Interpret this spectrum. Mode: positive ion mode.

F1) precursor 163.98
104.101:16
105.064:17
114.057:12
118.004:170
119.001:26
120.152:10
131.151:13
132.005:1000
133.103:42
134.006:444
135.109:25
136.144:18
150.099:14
Reads as inorganic or metal-containing ion. This scan alone may not settle the call. tR 15.4 min.

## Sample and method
Instrument: LTQ Orbitrap Velos (Thermo Scientific)
Preparation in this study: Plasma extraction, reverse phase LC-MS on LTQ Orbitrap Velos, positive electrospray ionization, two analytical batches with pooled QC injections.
Run type: pooled QC
Project: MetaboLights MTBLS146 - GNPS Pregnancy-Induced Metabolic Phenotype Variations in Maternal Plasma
Keywords: Homo sapiens
Repository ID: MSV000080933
